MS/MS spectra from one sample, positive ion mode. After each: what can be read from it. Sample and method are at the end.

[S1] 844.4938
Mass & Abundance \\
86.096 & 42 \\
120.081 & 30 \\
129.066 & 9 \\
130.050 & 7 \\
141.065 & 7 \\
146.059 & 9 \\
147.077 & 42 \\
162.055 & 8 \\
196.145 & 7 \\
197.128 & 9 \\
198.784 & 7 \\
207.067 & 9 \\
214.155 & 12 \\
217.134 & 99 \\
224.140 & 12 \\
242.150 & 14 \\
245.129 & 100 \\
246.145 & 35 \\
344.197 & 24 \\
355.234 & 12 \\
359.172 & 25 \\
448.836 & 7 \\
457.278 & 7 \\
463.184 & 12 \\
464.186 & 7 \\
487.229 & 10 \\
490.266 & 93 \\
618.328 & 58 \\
C41H66N9O10+; most likely C41H65N9O10 as [M+H]+. No structure assigned. Estimated probability 0.89. RT 3.1 min.
Assigned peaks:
  m/z 86.096 C5H12N+
  m/z 120.081 C8H10N+
  m/z 129.066 C5H9N2O2+
  m/z 130.050 C5H8NO3+
  m/z 141.065 C6H9N2O2+
  m/z 146.059 C9H8NO+
  m/z 147.077 C5H11N2O3+
  m/z 162.055 C9H8NO2+
  m/z 196.145 C10H18N3O+
  m/z 197.128 C10H17N2O2+
  m/z 207.067 C12H7N4+
  m/z 214.155 C10H20N3O2+
  m/z 217.134 C13H17N2O+
  m/z 224.140 C11H18N3O2+
  m/z 242.150 C11H20N3O3+
  m/z 245.129 C14H17N2O2+

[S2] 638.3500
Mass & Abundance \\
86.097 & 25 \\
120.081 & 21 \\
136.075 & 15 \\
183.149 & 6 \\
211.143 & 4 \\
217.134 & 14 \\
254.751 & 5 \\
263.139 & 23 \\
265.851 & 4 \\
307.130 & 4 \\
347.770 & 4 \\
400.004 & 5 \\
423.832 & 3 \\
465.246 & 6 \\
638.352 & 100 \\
By mass alone: 120.081 C8H10N+, 86.097 C5H12N+. Often a marker: 120.081 (phenylalanine immonium), 86.097 (leucine or isoleucine immonium); isomers are possible. Formula: undetermined. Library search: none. RT 3.2 min.

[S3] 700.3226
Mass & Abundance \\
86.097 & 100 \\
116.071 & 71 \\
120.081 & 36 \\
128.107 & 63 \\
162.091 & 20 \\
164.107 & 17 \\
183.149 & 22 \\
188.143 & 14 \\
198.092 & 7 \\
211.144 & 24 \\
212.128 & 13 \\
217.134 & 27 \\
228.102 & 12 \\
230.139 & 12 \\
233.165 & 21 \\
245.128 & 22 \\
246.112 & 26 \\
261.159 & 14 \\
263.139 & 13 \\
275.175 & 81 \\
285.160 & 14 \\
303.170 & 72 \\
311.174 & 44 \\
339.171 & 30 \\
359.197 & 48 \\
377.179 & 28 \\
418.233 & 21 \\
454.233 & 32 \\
By mass alone: 120.081 C8H10N+, 116.071 C5H10NO2+, 86.097 C5H12N+. Often a marker: 120.081 (phenylalanine immonium), 86.097 (leucine or isoleucine immonium); isomers are possible. Formula: undetermined. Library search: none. RT 2.9 min.

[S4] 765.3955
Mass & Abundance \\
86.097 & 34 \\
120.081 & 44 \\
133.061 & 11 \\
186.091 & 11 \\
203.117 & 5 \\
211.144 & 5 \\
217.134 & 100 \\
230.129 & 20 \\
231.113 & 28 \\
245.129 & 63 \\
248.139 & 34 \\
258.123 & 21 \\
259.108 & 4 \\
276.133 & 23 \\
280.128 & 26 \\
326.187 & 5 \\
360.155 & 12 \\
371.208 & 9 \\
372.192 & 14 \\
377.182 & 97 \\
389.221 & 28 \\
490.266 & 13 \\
C38H53N8O9+; most likely C38H52N8O9 as [M+H]+. No structure assigned. Class: Polypeptides. Estimated probability 0.86. RT 2.9 min.
Assigned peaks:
  m/z 86.097 C5H12N+
  m/z 120.081 C8H10N+
  m/z 133.061 C4H9N2O3+
  m/z 186.091 C12H12NO+
  m/z 203.117 C12H15N2O+
  m/z 211.144 C11H19N2O2+
  m/z 217.134 C13H17N2O+
  m/z 230.129 C13H16N3O+
  m/z 231.113 C13H15N2O2+
  m/z 245.129 C14H17N2O2+
  m/z 248.139 C13H18N3O2+
  m/z 259.108 C14H15N2O3+
  m/z 276.133 C14H18N3O3+
  m/z 280.128 C13H18N3O4+
  m/z 326.187 C19H24N3O2+
  m/z 490.266 C24H36N5O6+

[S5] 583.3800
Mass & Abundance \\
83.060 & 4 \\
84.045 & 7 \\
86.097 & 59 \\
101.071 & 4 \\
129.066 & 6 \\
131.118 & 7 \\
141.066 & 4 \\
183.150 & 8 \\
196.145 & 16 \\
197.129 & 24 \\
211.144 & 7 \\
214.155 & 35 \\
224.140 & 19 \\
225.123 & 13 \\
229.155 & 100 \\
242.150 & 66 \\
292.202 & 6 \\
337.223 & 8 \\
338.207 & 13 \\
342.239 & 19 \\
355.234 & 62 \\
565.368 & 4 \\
C28H51N6O7+; most likely C28H50N6O7 as [M+H]+. No structure assigned. Estimated probability 0.89. RT 3.0 min.
Assigned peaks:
  m/z 83.060 C4H7N2+
  m/z 84.045 C4H6NO+
  m/z 86.097 C5H12N+
  m/z 101.071 C4H9N2O+
  m/z 129.066 C5H9N2O2+
  m/z 131.118 C6H15N2O+
  m/z 141.066 C6H9N2O2+
  m/z 183.150 C10H19N2O+
  m/z 196.145 C10H18N3O+
  m/z 197.129 C10H17N2O2+
  m/z 211.144 C11H19N2O2+
  m/z 214.155 C10H20N3O2+
  m/z 224.140 C11H18N3O2+
  m/z 225.123 C11H17N2O3+
  m/z 229.155 C11H21N2O3+
  m/z 242.150 C11H20N3O3+
  m/z 292.202 C16H26N3O2+
  m/z 338.207 C17H28N3O4+
  m/z 342.239 C17H32N3O4+
  m/z 355.234 C17H31N4O4+
  m/z 565.368 C28H49N6O6+

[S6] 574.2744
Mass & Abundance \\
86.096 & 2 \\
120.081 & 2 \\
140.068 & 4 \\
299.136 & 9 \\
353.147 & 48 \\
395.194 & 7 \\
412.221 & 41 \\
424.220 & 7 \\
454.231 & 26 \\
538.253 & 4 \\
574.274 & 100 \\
Losses from the precursor: C6H10O5 to 412.221. Tentative formulas, best first: C27H41N3NaO9+, score 0.16; C32H41NNaO7+, score 0.11. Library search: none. RT 2.9 min.

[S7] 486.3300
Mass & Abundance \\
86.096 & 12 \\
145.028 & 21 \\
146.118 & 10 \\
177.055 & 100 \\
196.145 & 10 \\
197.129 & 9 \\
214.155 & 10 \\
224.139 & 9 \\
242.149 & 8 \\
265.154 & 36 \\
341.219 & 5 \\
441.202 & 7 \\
By mass alone: 86.096 C5H12N+. Tentative formulas, best first: C28H44N3O4+, score 0.12. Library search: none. RT 3.1 min.

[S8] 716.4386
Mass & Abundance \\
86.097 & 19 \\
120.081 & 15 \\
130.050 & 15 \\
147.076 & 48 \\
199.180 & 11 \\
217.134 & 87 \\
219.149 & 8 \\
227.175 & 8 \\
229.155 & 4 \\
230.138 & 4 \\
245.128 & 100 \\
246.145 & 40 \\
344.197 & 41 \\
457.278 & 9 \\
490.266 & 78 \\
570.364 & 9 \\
C36H58N7O8+; most likely C36H57N7O8 as [M+H]+. No structure assigned. Class: Polypeptides. Estimated probability 0.88. RT 3.0 min.
Assigned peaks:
  m/z 86.097 C5H12N+
  m/z 120.081 C8H10N+
  m/z 130.050 C5H8NO3+
  m/z 147.076 C5H11N2O3+
  m/z 199.180 C11H23N2O+
  m/z 217.134 C13H17N2O+
  m/z 219.149 C13H19N2O+
  m/z 227.175 C12H23N2O2+
  m/z 229.155 C11H21N2O3+
  m/z 230.138 C11H20NO4+
  m/z 245.128 C14H17N2O2+
  m/z 344.197 C19H26N3O3+
  m/z 490.266 C24H36N5O6+

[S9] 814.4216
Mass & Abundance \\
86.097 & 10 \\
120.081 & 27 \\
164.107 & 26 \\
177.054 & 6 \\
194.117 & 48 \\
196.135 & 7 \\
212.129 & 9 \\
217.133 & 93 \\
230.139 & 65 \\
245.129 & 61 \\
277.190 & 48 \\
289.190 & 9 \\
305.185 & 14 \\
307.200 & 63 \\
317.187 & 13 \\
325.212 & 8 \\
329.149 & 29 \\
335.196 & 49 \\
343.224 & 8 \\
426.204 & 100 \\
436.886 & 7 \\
By mass alone: 120.081 C8H10N+, 86.097 C5H12N+. Often a marker: 120.081 (phenylalanine immonium); isomers are possible. Formula: undetermined. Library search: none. RT 3.0 min.

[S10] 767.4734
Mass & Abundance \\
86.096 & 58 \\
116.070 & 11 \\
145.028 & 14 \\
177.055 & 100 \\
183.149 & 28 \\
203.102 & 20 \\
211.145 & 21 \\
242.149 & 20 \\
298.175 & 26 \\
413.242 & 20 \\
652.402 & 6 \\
By mass alone: 116.070 C5H10NO2+, 86.096 C5H12N+. Often a marker: 86.096 (leucine or isoleucine immonium); isomers are possible. Formula: undetermined. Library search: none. RT 3.0 min.

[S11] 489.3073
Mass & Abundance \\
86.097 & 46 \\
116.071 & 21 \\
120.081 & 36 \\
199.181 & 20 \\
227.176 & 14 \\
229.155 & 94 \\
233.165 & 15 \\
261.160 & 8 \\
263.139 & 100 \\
C26H41N4O5+; most likely C26H40N4O5 as [M+H]+. No structure assigned. Estimated probability 0.81. RT 3.0 min.
Assigned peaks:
  m/z 86.097 C5H12N+
  m/z 116.071 C5H10NO2+
  m/z 120.081 C8H10N+
  m/z 199.181 C11H23N2O+
  m/z 227.176 C12H23N2O2+
  m/z 229.155 C11H21N2O3+
  m/z 233.165 C14H21N2O+
  m/z 261.160 C15H21N2O2+
  m/z 263.139 C14H19N2O3+

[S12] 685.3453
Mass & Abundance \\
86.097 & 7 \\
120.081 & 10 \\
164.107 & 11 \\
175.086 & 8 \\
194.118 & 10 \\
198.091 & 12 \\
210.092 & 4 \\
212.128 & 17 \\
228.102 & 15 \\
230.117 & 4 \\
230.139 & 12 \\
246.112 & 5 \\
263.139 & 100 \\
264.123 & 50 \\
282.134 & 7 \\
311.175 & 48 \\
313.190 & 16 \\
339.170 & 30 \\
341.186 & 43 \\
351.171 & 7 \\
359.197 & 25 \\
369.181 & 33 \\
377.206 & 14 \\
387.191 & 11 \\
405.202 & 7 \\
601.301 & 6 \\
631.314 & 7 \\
By mass alone: 120.081 C8H10N+, 86.097 C5H12N+. Formula: undetermined. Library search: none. RT 3.1 min.

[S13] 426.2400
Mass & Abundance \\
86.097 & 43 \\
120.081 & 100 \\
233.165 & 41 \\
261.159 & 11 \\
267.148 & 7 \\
Tentatively Leu-Phe-Phe, CC(C)CC(N)C(=O)NC(Cc1ccccc1)C(=O)NC(Cc1ccccc1)C(=O)O or a related isomer (C24H31N3O4, [M+H]+). Class: Polypeptides. Estimated probability 0.53. RT 3.1 min.
Assigned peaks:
  m/z 86.097 C5H12N+
  m/z 120.081 C8H10N+
  m/z 233.165 C14H21N2O+
  m/z 261.159 C15H21N2O2+
  m/z 267.148 C17H19N2O+
Candidates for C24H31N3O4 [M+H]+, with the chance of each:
  0.25 Phe-Leu-Phe, CC(C)CC(NC(=O)C(N)Cc1ccccc1)C(=O)NC(Cc1ccccc1)C(=O)O
  0.14 Leu-Phe-Phe, CC(C)CC(N)C(=O)NC(Cc1ccccc1)C(=O)NC(Cc1ccccc1)C(=O)O
  0.04 Phe-Phe-Leu, CC(C)CC(NC(=O)C(Cc1ccccc1)NC(=O)C(N)Cc1ccccc1)C(=O)O
  0.03 Phe-Ile-Phe, CCC(C)C(NC(=O)C(N)Cc1ccccc1)C(=O)NC(Cc1ccccc1)C(=O)O
  0.54 something else

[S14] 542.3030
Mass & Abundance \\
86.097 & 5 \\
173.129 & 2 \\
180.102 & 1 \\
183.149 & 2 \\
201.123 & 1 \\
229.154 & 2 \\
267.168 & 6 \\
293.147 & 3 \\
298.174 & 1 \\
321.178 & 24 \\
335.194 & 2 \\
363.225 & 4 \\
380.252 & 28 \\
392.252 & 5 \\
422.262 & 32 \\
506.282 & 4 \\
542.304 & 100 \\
C24H45N3NaO9+; most likely C24H45N3O9 as [M+Na]+. No structure assigned. Estimated probability 0.71. RT 2.9 min.
Assigned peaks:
  m/z 86.097 C5H12N+
  m/z 173.129 C8H17N2O2+
  m/z 180.102 C10H14NO2+
  m/z 183.149 C10H19N2O+
  m/z 201.123 C9H17N2O3+
  m/z 229.154 C11H21N2O3+
  m/z 267.168 C12H24N2NaO3+
  m/z 293.147 C13H22N2NaO4+
  m/z 321.178 C15H26N2NaO4+
  m/z 335.194 C16H28N2NaO4+
  m/z 363.225 C18H32N2NaO4+
  m/z 380.252 C18H35N3NaO4+
  m/z 542.304 C24H45N3NaO9+ precursor

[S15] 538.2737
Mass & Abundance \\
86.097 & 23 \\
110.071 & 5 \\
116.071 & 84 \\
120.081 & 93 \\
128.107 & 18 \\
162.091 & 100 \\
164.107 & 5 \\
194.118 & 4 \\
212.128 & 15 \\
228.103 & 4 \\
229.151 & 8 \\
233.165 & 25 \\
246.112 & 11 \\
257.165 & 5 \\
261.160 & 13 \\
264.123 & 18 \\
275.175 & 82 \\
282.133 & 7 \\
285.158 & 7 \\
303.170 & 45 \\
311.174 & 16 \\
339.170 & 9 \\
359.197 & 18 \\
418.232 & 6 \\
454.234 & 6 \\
C26H40N3O9+; most likely C26H39N3O9 as [M+H]+. No structure assigned. Class: Carboxylic acids and derivatives. Estimated probability 0.87. RT 3.0 min.
Assigned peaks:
  m/z 86.097 C5H12N+
  m/z 110.071 C5H8N3+
  m/z 116.071 C5H10NO2+
  m/z 120.081 C8H10N+
  m/z 128.107 C7H14NO+
  m/z 162.091 C10H12NO+
  m/z 164.107 C10H14NO+
  m/z 194.118 C11H16NO2+
  m/z 212.128 C11H18NO3+
  m/z 228.103 C14H14NO2+
  m/z 233.165 C14H21N2O+
  m/z 246.112 C14H16NO3+
  m/z 257.165 C16H21N2O+
  m/z 261.160 C15H21N2O2+
  m/z 264.123 C14H18NO4+
  m/z 275.175 C16H23N2O2+
  m/z 282.133 C14H20NO5+
  m/z 285.158 C17H21N2O2+
  m/z 303.170 C17H23N2O3+
  m/z 311.174 C19H23N2O2+
  m/z 359.197 C20H27N2O4+
  m/z 418.232 C22H32N3O5+
  m/z 454.234 C25H32N3O5+
Candidates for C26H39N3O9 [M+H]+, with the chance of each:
  0.12 CC(C)CC(NC(=O)C(Cc1ccccc1)NCC(=O)C(O)C(O)C(O)CO)C(=O)N1CCCC1C(=O)O (in silico)
  0.03 CC(C)CC(NC(=O)C(Cc1ccccc1)NC1OC(CO)C(O)C(O)C1O)C(=O)N1CCCC1C(=O)O (in silico)
  0.85 something else

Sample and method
Species: Zea mays, Bacillus subtilis
Acquired on: Q-Exactive
Preparation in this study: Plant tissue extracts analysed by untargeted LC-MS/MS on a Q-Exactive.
Sample metadata: time: time point T2; material: seed
Dataset: Corn Time Laps II
MassIVE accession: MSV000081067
